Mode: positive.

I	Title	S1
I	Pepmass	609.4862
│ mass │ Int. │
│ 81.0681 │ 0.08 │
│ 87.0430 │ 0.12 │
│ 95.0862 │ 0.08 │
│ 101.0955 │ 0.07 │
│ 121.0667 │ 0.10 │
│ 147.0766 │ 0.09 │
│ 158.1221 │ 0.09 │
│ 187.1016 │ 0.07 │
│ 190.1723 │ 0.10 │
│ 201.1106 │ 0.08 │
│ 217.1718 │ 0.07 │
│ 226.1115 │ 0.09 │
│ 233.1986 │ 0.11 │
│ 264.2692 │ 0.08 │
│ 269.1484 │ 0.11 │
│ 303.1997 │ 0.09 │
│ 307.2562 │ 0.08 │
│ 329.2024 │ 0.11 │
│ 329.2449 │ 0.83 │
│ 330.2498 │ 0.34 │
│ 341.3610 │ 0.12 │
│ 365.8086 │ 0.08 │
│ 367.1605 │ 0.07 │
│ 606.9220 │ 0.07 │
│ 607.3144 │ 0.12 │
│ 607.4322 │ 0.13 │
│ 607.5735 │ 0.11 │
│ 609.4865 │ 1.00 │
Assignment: No annotation. RT 802 s.

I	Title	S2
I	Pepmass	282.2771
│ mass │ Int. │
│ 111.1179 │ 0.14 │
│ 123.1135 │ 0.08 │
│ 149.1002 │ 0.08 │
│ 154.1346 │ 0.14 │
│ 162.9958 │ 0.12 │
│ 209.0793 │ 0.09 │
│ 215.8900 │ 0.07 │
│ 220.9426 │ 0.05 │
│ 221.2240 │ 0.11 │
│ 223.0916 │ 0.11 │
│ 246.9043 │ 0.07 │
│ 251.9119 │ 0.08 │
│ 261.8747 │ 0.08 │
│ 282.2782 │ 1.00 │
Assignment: Best ion formula, uncertain: C18H36NO+. This scan alone may not settle the call. RT 848 s.

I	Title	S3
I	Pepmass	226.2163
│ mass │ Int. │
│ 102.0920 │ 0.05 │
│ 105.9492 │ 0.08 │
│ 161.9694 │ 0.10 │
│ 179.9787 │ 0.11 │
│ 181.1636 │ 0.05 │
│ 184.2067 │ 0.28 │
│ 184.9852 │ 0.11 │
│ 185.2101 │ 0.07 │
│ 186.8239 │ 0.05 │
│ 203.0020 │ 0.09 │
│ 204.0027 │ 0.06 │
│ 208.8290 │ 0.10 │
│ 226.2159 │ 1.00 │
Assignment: Best ion formula, uncertain: C14H28NO+. RT 854 s.

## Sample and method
Instrument: maXis
Sample metadata: run type: blank
Title: CalTech murine model autism study
Keywords: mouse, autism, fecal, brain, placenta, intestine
